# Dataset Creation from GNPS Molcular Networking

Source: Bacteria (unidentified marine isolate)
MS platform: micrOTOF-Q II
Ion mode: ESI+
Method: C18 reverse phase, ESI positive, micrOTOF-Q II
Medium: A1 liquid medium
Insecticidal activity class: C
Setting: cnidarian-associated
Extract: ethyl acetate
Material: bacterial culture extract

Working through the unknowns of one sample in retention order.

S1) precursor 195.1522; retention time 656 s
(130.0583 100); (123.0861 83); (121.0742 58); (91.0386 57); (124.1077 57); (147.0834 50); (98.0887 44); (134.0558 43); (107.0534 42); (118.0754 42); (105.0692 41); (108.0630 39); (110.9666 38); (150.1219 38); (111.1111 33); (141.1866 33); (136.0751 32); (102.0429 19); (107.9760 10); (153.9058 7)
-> No annotation.

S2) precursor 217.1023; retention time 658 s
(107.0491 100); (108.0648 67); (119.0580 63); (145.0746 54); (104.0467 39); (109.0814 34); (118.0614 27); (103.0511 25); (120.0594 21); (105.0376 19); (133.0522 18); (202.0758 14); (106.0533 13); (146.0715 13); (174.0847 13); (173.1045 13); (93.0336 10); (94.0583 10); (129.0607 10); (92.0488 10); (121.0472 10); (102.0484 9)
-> Fragments with one fitting formula: 108.0648 C3H10NO3+.

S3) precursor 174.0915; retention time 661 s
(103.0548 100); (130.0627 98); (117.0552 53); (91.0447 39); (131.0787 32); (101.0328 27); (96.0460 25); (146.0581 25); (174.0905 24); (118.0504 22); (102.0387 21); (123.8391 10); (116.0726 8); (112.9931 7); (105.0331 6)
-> Precursor loses C2H4 to 146.0581.

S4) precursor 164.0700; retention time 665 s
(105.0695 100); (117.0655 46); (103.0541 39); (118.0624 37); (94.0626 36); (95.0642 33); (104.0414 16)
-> Precursor loses CH2O2 to 118.0624. Fragments with one fitting formula: 105.0695 C8H9+, 103.0541 C8H7+.

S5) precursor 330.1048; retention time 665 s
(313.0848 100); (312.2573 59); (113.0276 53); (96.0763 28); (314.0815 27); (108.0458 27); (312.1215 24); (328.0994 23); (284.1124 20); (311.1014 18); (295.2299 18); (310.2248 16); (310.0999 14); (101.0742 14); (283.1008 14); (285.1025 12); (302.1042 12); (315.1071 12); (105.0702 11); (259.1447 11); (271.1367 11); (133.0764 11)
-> Fragments with one fitting formula: 105.0702 C8H9+.

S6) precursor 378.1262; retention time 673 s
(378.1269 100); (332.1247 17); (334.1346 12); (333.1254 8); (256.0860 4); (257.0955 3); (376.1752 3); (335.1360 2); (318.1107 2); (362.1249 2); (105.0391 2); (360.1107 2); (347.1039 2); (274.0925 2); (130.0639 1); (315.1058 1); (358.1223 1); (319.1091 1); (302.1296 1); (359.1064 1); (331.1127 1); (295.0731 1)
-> Precursor loses CO2 to 334.1346. Fragments with one fitting formula: 130.0639 C9H8N+. Candidate ion formulas, none certain: C22H21NO3P+ (score 0.53, explains 68%).

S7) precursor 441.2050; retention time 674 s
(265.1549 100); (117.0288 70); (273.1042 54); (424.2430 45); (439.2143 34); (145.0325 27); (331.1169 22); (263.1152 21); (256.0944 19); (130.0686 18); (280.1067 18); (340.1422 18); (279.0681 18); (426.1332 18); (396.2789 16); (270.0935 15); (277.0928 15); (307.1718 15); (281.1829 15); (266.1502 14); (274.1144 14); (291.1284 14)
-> [M+H]+ of C24H28N2O6; a weak lead is Diferuloyl putrescine, COc1cc(C=CC(=O)NCCCCNC(=O)C=Cc2ccc(O)c(OC)c2)ccc1O or something close to it.

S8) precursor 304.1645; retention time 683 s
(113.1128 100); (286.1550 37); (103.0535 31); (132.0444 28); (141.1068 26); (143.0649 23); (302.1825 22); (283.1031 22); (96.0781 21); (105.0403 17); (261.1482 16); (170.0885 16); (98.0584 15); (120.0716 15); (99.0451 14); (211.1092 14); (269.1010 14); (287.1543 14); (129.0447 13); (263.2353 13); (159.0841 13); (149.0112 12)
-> Fragments with one fitting formula: 103.0535 C8H7+.

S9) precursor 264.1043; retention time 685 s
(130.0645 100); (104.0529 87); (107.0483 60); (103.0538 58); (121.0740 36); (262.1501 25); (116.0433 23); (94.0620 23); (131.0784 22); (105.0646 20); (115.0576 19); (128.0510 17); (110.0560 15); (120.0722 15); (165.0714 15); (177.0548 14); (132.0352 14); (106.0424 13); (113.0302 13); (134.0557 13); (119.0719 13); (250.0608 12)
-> Fragments with one fitting formula: 130.0645 C9H8N+, 105.0646 C3H9N2O2+, 103.0538 C8H7+.

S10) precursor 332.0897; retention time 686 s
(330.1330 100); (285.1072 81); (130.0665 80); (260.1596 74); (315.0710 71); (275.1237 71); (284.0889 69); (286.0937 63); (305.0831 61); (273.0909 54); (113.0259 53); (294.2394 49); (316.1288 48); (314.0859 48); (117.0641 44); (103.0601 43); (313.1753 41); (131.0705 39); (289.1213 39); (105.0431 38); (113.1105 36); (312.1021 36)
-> Unassigned.

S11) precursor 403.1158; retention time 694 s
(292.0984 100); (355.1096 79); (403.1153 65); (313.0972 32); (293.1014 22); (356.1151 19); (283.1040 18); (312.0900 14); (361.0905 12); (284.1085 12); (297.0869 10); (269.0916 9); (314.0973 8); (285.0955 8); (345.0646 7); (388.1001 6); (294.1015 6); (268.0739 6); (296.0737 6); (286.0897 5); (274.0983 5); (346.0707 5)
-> Precursor loses CH4S to 355.1096. Candidate ion formulas, none certain: C20H23N2O3S2+ (score 0.48, explains 89%).

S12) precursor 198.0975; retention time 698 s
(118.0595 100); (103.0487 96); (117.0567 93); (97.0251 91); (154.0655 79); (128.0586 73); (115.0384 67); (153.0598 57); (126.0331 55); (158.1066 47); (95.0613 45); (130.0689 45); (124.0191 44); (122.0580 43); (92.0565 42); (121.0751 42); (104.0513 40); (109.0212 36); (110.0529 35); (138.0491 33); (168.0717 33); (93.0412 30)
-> Fragments with one fitting formula: 121.0751 C7H9N2+, 103.0487 C3H7N2O2+.

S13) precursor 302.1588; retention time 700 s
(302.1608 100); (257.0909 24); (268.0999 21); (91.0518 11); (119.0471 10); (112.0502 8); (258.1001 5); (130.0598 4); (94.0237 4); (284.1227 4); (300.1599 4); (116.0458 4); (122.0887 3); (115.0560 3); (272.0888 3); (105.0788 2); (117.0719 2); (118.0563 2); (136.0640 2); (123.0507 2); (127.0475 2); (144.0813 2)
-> Unassigned.

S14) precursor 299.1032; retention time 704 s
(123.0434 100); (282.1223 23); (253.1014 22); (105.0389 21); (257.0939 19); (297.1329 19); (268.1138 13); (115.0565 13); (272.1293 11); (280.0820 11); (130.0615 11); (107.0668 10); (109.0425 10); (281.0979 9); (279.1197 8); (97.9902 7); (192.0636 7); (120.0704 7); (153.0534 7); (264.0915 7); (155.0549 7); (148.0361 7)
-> Ion formula probably C16H15N2O4+.

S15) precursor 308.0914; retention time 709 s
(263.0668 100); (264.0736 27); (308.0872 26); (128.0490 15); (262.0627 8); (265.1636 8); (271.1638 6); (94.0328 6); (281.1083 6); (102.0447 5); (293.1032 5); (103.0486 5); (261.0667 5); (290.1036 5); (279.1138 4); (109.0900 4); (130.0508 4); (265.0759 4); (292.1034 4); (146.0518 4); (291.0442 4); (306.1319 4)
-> Precursor loses CH3NO to 263.0668. Fragments with one fitting formula: 128.0490 C9H6N+.

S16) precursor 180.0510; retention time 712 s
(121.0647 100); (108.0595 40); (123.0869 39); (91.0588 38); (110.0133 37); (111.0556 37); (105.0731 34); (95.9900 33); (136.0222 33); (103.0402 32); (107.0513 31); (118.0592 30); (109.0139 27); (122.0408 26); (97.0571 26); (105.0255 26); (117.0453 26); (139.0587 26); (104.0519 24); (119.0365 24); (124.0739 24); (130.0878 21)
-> Fragments with one fitting formula: 111.0556 C5H7N2O+.

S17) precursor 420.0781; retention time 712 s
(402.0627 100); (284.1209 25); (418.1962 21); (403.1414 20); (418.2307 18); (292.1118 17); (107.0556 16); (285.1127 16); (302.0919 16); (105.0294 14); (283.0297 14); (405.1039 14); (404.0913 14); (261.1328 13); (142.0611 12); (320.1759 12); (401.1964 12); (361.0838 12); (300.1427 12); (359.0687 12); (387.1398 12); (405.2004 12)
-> Precursor loses H2O to 402.0627.

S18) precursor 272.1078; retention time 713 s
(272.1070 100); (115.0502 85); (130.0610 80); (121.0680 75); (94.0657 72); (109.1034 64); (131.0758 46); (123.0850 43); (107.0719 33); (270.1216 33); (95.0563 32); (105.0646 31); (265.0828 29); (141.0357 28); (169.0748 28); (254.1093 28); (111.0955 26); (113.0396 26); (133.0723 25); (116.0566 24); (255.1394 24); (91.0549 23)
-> Fragments with one fitting formula: 105.0646 C3H9N2O2+, 94.0657 C6H8N+. Candidate ion formulas, none certain: C11H18N3O3S+ (score 0.13, explains 59%).

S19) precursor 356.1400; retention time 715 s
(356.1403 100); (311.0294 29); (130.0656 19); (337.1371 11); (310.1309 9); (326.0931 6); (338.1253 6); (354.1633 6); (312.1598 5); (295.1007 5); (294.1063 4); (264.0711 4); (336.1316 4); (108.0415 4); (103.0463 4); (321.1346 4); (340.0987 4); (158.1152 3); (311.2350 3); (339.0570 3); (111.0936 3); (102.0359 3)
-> Precursor loses H2O to 338.1253, HF to 336.1316, CH2O2 to 310.1309.

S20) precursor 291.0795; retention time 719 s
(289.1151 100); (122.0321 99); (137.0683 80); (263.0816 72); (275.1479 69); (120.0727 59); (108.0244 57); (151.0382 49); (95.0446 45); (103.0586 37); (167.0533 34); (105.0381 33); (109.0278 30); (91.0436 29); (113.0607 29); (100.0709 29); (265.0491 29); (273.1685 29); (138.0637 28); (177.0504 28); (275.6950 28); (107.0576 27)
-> Precursor loses CO to 263.0816.

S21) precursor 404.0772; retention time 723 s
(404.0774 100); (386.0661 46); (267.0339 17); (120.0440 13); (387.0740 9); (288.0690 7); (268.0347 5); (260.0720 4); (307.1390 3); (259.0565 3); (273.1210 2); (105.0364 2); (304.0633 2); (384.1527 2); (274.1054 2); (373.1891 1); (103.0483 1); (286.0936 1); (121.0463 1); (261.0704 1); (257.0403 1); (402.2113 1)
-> Candidate ion formulas, none certain: C17H19NNaO7S+ (score 0.36, explains 82%).

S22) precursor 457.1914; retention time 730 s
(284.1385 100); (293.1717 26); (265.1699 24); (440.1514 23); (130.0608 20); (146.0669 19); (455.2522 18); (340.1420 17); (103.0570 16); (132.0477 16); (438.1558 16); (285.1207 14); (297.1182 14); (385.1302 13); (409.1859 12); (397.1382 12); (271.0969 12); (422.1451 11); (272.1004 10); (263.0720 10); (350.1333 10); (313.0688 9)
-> Precursor loses CH4S to 409.1859. Candidate ion formulas, none certain: C23H29N4O4S+ (score 0.11, explains 82%).
